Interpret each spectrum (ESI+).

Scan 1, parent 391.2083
[391.2089, 999] C17H31N2O8+ (precursor),
[230.1399, 893] C14H18N2O+•,
[355.1874, 811] C17H27N2O6+ (2 H2O lost),
[270.1839, 484],
[219.1347, 467] C9H19N2O4+ (C8H12O4 lost),
[143.1176, 436] C7H15N2O+,
[171.1114, 342],
[307.1650, 327] C16H23N2O4+ (CH8O4 lost),
[373.1981, 298] C17H29N2O7+ (H2O lost),
[389.2391, 289],
[86.0943, 280],
[129.1012, 165] C6H13N2O+,
[187.1066, 135] C8H15N2O3+,
[116.0703, 128] C5H10NO2+,
[229.1551, 127] C11H21N2O3+ (C6H10O5 lost),
[173.1267, 126],
[128.1067, 115] C7H14NO+,
[120.0795, 110],
[247.1463, 107],
[203.1393, 106] C9H19N2O3+ (C8H12O5 lost),
[212.1317, 106] C14H16N2+•,
[189.1218, 102],
[201.1235, 100] C9H17N2O3+ (C8H14O5 lost),
[375.2101, 96],
[356.1943, 90] C17H28N2O6+•,
[84.0778, 87],
[371.2314, 83],
[304.6827, 82],
[220.1352, 80],
[271.1830, 71],
[309.1805, 71] C16H25N2O4+ (CH6O4 lost),
[213.1245, 66],
[164.1053, 66],
[244.1130, 66],
[102.0535, 65],
[187.1451, 63]
Interpretation: Ion C17H31N2O8+, likely [M+H]+ of C17H30N2O8; structure open. A better scan would help confirm this. Estimated probability 0.72. RT 2.1 min.

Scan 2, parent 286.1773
[116.0701, 999] C5H10NO2+ (C8H14N2O2 lost),
[286.1753, 420] C13H24N3O4+ (precursor),
[86.0949, 392],
[143.1180, 347] C7H15N2O+ (C6H9NO3 lost),
[129.1010, 184],
[120.0790, 174],
[144.1023, 150] C7H14NO2+ (C6H10N2O2 lost),
[171.1140, 135],
[173.1312, 90],
[117.0726, 89],
[84.0782, 79],
[187.1043, 79],
[155.0802, 75],
[87.0998, 71],
[130.1060, 61],
[147.1105, 61],
[251.1708, 57],
[156.0815, 57] C11H10N+ (C2H14N2O4 lost),
[127.0888, 56],
[244.0976, 54],
[256.1757, 50],
[142.1235, 49],
[262.1359, 48],
[271.1482, 45],
[156.1007, 44],
[161.0891, 44],
[130.0470, 43],
[201.1164, 43],
[213.1621, 43],
[270.1772, 42],
[132.1006, 40],
[240.1417, 40],
[268.1360, 40],
[247.1363, 39],
[278.1808, 38],
[185.1278, 37]
Interpretation: Ion C13H24N3O4+, likely [M+H]+ of C13H23N3O4; structure open. A better scan would help confirm this. Estimated probability 0.89. RT 2.1 min.

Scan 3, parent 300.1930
[116.0695, 999] C5H10NO2+ (C9H16N2O2 lost),
[157.1342, 449] C8H17N2O+ (C6H9NO3 lost),
[86.0948, 422],
[185.1295, 327],
[300.1929, 278] C14H26N3O4+ (precursor),
[298.1793, 113],
[129.1007, 86],
[117.0716, 75],
[169.0966, 71] C8H13N2O2+ (C6H13NO2 lost),
[120.0800, 67] C8H10N+ (C6H16N2O4 lost),
[84.0792, 63],
[136.0764, 52] C8H10NO+ (C6H16N2O3 lost),
[158.1359, 47],
[227.1763, 43] C12H23N2O2+ (C2H3NO2 lost),
[87.0972, 41],
[225.1209, 39],
[170.0606, 38],
[186.1314, 38],
[281.1252, 38],
[114.0679, 31],
[211.1464, 31]
Interpretation: Ion C14H26N3O4+, likely [M+H]+ of C14H25N3O4; structure open. A better scan would help confirm this. Estimated probability 0.85. RT 2.1 min.
Chance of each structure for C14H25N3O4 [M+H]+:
- 0.15 Leu-Ala-Pro, CC(C)CC(N)C(=O)NC(C)C(=O)N1CCCC1C(=O)O
- 0.10 Ala-Ile-Pro, CCC(C)C(NC(=O)C(C)N)C(=O)N1CCCC1C(=O)O
- 0.09 Ala-Leu-Pro, CC(C)CC(NC(=O)C(C)N)C(=O)N1CCCC1C(=O)O
- 0.07 Ile-Ala-Pro, CCC(C)C(N)C(=O)NC(C)C(=O)N1CCCC1C(=O)O
- 0.59 none of these

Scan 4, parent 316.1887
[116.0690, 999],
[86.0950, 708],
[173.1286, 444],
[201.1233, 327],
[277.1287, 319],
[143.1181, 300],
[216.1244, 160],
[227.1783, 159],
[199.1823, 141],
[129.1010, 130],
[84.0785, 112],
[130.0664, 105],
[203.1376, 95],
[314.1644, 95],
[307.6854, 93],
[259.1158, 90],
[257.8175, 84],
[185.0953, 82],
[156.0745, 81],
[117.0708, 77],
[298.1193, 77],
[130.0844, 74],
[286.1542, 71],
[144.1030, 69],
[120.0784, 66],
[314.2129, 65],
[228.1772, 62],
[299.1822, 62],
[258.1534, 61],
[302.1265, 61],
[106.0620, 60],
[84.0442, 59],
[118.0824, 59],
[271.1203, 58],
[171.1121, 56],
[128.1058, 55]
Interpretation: Composition C14H26N3O5+; not identified further. A better scan would help confirm this. RT 2.1 min.

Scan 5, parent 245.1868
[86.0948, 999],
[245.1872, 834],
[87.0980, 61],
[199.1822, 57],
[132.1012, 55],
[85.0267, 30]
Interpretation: Composition C12H25N2O3+; not identified further. A better scan would help confirm this. Some main peaks are unassigned, so the spectrum may be mixed. RT 2.1 min.

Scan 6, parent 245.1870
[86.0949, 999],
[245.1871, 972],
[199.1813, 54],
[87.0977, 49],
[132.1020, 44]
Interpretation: Composition C12H25N2O3+; not identified further. A better scan would help confirm this. Some main peaks are unassigned, so the spectrum may be mixed. RT 2.1 min.

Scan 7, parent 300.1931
[116.0695, 999] C5H10NO2+ (C9H16N2O2 lost),
[86.0949, 455],
[185.1292, 298] C9H17N2O2+ (C5H9NO2 lost),
[157.1333, 281] C8H17N2O+ (C6H9NO3 lost),
[300.1934, 186] C14H26N3O4+ (precursor),
[227.1788, 167],
[189.1254, 94],
[199.1769, 85],
[158.1374, 71],
[84.0802, 64] C5H10N+,
[117.0747, 59],
[283.1748, 55],
[129.1001, 52],
[284.1106, 50],
[130.0658, 44] C9H8N+ (C5H18N2O4 lost),
[169.0985, 41],
[298.1743, 41],
[183.1488, 37],
[141.0992, 35],
[147.1142, 31],
[132.0980, 30]
Interpretation: Ion C14H26N3O4+, likely [M+H]+ of C14H25N3O4; structure open. A better scan would help confirm this. Estimated probability 0.85. RT 2.1 min.
Chance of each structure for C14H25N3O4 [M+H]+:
- 0.15 Leu-Ala-Pro, CC(C)CC(N)C(=O)NC(C)C(=O)N1CCCC1C(=O)O
- 0.10 Ala-Ile-Pro, CCC(C)C(NC(=O)C(C)N)C(=O)N1CCCC1C(=O)O
- 0.09 Ala-Leu-Pro, CC(C)CC(NC(=O)C(C)N)C(=O)N1CCCC1C(=O)O
- 0.07 Ile-Ala-Pro, CCC(C)C(N)C(=O)NC(C)C(=O)N1CCCC1C(=O)O
- 0.59 none of these

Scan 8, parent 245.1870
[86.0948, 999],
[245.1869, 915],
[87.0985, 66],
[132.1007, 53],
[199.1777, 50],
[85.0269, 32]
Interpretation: Composition C12H25N2O3+; not identified further. A better scan would help confirm this. Some main peaks are unassigned, so the spectrum may be mixed. RT 2.1 min.

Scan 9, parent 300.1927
[116.0706, 999] C5H10NO2+ (C9H16N2O2 lost),
[86.0951, 630],
[157.1334, 445] C8H17N2O+ (C6H9NO3 lost),
[185.1276, 320] C9H17N2O2+ (C5H9NO2 lost),
[129.1009, 178],
[227.1822, 110],
[300.1949, 109] C14H26N3O4+ (precursor),
[117.0711, 97],
[84.0795, 85],
[244.1662, 82] C11H22N3O3+ (C3H4O lost),
[197.1271, 70] C10H17N2O2+ (C4H9NO2 lost),
[292.1589, 68],
[186.1330, 67],
[272.1777, 61],
[120.0802, 58] C8H10N+ (C6H16N2O4 lost),
[147.1147, 52],
[189.1260, 50],
[213.1645, 50],
[201.1200, 45],
[298.1880, 44],
[162.0585, 43],
[199.1825, 41],
[130.0668, 39],
[143.1154, 35],
[181.0976, 33],
[244.1237, 33],
[282.1445, 33],
[243.1481, 32],
[280.1148, 32],
[91.0957, 31],
[281.1526, 31],
[169.1343, 30]
Interpretation: Ion C14H26N3O4+, likely [M+H]+ of C14H25N3O4; structure open. Estimated probability 0.84. RT 2.1 min.
Chance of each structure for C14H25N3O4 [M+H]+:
- 0.14 Leu-Ala-Pro, CC(C)CC(N)C(=O)NC(C)C(=O)N1CCCC1C(=O)O
- 0.13 Ala-Leu-Pro, CC(C)CC(NC(=O)C(C)N)C(=O)N1CCCC1C(=O)O
- 0.11 Ala-Ile-Pro, CCC(C)C(NC(=O)C(C)N)C(=O)N1CCCC1C(=O)O
- 0.10 Ile-Ala-Pro, CCC(C)C(N)C(=O)NC(C)C(=O)N1CCCC1C(=O)O
- 0.52 none of these

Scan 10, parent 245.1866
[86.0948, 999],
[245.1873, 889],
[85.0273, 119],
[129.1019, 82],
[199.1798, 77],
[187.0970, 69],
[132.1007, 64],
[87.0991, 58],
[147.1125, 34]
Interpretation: Composition C12H25N2O3+; not identified further. A better scan would help confirm this. RT 2.1 min.

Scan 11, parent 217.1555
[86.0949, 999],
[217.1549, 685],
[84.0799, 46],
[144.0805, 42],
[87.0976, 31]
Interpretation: Best ion formula, uncertain: C10H21N2O3+. A better scan would help confirm this. Some main peaks are unassigned, so the spectrum may be mixed. RT 2.1 min.

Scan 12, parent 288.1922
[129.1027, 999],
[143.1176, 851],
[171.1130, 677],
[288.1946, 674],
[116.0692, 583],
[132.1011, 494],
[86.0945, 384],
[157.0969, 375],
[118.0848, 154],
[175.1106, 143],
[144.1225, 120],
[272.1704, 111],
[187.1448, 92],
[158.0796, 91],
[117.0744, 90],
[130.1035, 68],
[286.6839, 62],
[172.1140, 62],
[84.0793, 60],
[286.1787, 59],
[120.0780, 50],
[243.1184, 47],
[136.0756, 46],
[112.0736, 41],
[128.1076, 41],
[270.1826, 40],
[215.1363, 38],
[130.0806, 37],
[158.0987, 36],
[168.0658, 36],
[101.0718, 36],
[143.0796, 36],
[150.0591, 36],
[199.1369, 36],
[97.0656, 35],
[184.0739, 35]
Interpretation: Tentative formulas, best first: C13H26N3O4+ (score 0.80, explains 54%). Top candidate: [M+H]+ of C13H25N3O4. Assuming C13H26N3O4+: main product ions: 187.1448 C9H19N2O2+, 175.1106 C12H15O+, 171.1130 C8H15N2O2+, 157.0969 C7H13N2O2+, 143.1176 C7H15N2O+, 136.0756 C8H10NO+, 132.1011 C6H14NO2+, 129.1027 C6H13N2O+, 128.1076 C7H14NO+. RT 2.1 min.

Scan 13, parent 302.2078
[157.1337, 999] C8H17N2O+ (C6H11NO3 lost),
[86.0943, 836],
[185.1284, 509] C9H17N2O2+ (C5H11NO2 lost),
[116.0698, 369] C5H10NO2+ (C9H18N2O2 lost),
[302.2057, 194] C14H28N3O4+ (precursor),
[129.1013, 175] C6H13N2O+ (C8H15NO3 lost),
[186.1332, 124],
[105.0684, 110],
[84.0776, 103],
[88.0374, 86],
[87.0999, 79],
[201.1234, 79] C9H17N2O3+ (C5H11NO lost),
[171.1496, 72] C9H19N2O+ (C5H9NO3 lost),
[84.0425, 67],
[141.1066, 66],
[130.0473, 64],
[244.1634, 58],
[118.0864, 57] C5H12NO2+ (C9H16N2O2 lost),
[295.1754, 56],
[117.0741, 52],
[300.1886, 52],
[171.1152, 51],
[229.1211, 51],
[285.1327, 50],
[136.0775, 49],
[229.1556, 48] C11H21N2O3+ (C3H7NO lost),
[239.1260, 48],
[130.0656, 47] C9H8N+ (C5H20N2O4 lost),
[120.0795, 46],
[199.1420, 46],
[260.1971, 46] C12H26N3O3+ (C2H2O lost),
[130.0845, 45],
[158.1324, 44],
[181.0592, 44],
[240.1369, 44],
[300.6894, 44]
Interpretation: Ion C14H28N3O4+, likely [M+H]+ of C14H27N3O4; structure open. A better scan would help confirm this. Estimated probability 0.92. RT 2.2 min.
Chance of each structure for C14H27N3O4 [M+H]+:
- 0.16 Ala-Leu-Val, CC(C)CC(NC(=O)C(C)N)C(=O)NC(C(=O)O)C(C)C
- 0.08 Ala-Ile-Val, CCC(C)C(NC(=O)C(C)N)C(=O)NC(C(=O)O)C(C)C
- 0.03 Ala-Val-Leu, CC(C)CC(NC(=O)C(NC(=O)C(C)N)C(C)C)C(=O)O
- 0.73 none of these

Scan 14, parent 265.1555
[265.1561, 999] C14H21N2O3+ (precursor),
[166.0859, 353] C9H12NO2+ (C5H9NO lost),
[120.0799, 265] C8H10N+ (C6H11NO3 lost),
[116.0701, 153] C5H10NO2+ (C9H11NO lost),
[121.0828, 75],
[86.0940, 75],
[263.1401, 70],
[143.1185, 46] C7H15N2O+ (C7H6O2 lost),
[117.0722, 38],
[129.1008, 37],
[167.0904, 35],
[219.1507, 29],
[84.0788, 27],
[177.0554, 20] C10H9O3+ (C4H12N2 lost),
[242.1901, 14],
[220.1485, 14],
[104.0514, 14],
[149.0612, 14],
[247.1423, 13],
[110.0689, 12],
[251.1216, 12],
[246.1007, 11],
[119.0701, 11],
[248.1260, 11]
Interpretation: Ion C14H21N2O3+, likely [M+H]+ of C14H20N2O3; structure open. A better scan would help confirm this. Estimated probability 0.77. RT 2.2 min.

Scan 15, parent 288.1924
[86.0942, 999],
[116.0700, 710] C5H10NO2+ (C8H16N2O2 lost),
[288.1917, 628] C13H26N3O4+ (precursor),
[129.1015, 563] C6H13N2O+ (C7H13NO3 lost),
[175.1108, 501] C12H15O+ (CH11N3O3 lost),
[158.0809, 495] C7H12NO3+ (C6H14N2O lost),
[171.1155, 440],
[143.1172, 326] C7H15N2O+ (C6H11NO3 lost),
[117.0740, 201],
[271.1732, 191],
[84.0791, 188],
[185.1644, 152] C10H21N2O+ (C3H5NO3 lost),
[157.0939, 133],
[130.0915, 128],
[157.1326, 128] C8H17N2O+ (C5H9NO3 lost),
[132.1013, 122] C6H14NO2+ (C7H12N2O2 lost),
[173.1291, 122] C8H17N2O2+ (C5H9NO2 lost),
[187.1458, 122],
[201.1254, 122] C12H15N3+•,
[87.0544, 117] C3H7N2O+,
[197.1637, 117] C11H21N2O+ (C2H5NO3 lost),
[120.0791, 112],
[187.1125, 105],
[158.1378, 96],
[215.1326, 94],
[205.1006, 89],
[229.1561, 84],
[278.1624, 84],
[110.0714, 83] C5H8N3+ (C8H18O4 lost),
[217.0588, 81],
[255.1515, 75],
[259.0823, 75],
[75.0614, 73],
[84.0429, 73],
[232.1491, 73],
[164.0971, 71]
Interpretation: Ion C13H26N3O4+, likely [M+H]+ of C13H25N3O4; structure open. A better scan would help confirm this. Estimated probability 0.74. RT 2.2 min.
Chance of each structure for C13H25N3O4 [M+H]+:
- 0.12 Gly-Ile-Val, CCC(C)C(NC(=O)CN)C(=O)NC(C(=O)O)C(C)C
- 0.07 Val-Gly-Ile, CCC(C)C(NC(=O)CNC(=O)C(N)C(C)C)C(=O)O
- 0.04 Gly-Val-Ile, CCC(C)C(NC(=O)C(NC(=O)CN)C(C)C)C(=O)O
- 0.03 Ile-Gly-Val, CCC(C)C(N)C(=O)NCC(=O)NC(C(=O)O)C(C)C
- 0.03 Val-Gly-Leu, CC(C)CC(NC(=O)CNC(=O)C(N)C(C)C)C(=O)O
- 0.71 none of these

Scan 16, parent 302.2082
[157.1331, 999] C8H17N2O+ (C6H11NO3 lost),
[116.0696, 949] C5H10NO2+ (C9H18N2O2 lost),
[86.0944, 887],
[185.1284, 871] C9H17N2O2+ (C5H11NO2 lost),
[143.1184, 774] C7H15N2O+ (C7H13NO3 lost),
[171.1150, 655],
[302.2091, 387] C14H28N3O4+ (precursor),
[129.1022, 369] C6H13N2O+ (C8H15NO3 lost),
[84.0780, 229],
[285.1215, 222],
[120.0798, 171] C8H10N+ (C6H18N2O4 lost),
[300.2019, 160],
[110.0693, 133],
[189.1277, 133] C13H17O+ (CH11N3O3 lost),
[197.1312, 127],
[175.1234, 115] C11H15N2+ (C3H13NO4 lost),
[132.1008, 114] C6H14NO2+ (C8H14N2O2 lost),
[84.0441, 110] C4H6NO+,
[201.1230, 108] C9H17N2O3+ (C5H11NO lost),
[300.1296, 106],
[118.0847, 105],
[130.0890, 99],
[105.0683, 94],
[300.1597, 88],
[157.1054, 86],
[272.1709, 85],
[88.0378, 84],
[260.1890, 82],
[287.1661, 82],
[286.1631, 80],
[144.0808, 79] C10H10N+ (C4H18N2O4 lost),
[196.0931, 78],
[102.0517, 75],
[158.1343, 75],
[289.9225, 74],
[187.1454, 73]
Interpretation: Ion C14H28N3O4+, likely [M+H]+ of C14H27N3O4; structure open. Estimated probability 0.88. RT 2.2 min.
Chance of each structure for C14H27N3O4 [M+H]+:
- 0.06 Ala-Ile-Val, CCC(C)C(NC(=O)C(C)N)C(=O)NC(C(=O)O)C(C)C
- 0.04 Ala-Leu-Val, CC(C)CC(NC(=O)C(C)N)C(=O)NC(C(=O)O)C(C)C
- 0.90 none of these

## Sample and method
Organism: Mus musculus
Instrument: maXis
Antibiotics: none
Strain: C57Bl/6
Treatment: normal chow diet
Health: no IgA
Time: 11 months
Method: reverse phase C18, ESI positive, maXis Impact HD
Extract: ethanol-water (9:1)
Genotype: Iga knockout
Material: feces
Title: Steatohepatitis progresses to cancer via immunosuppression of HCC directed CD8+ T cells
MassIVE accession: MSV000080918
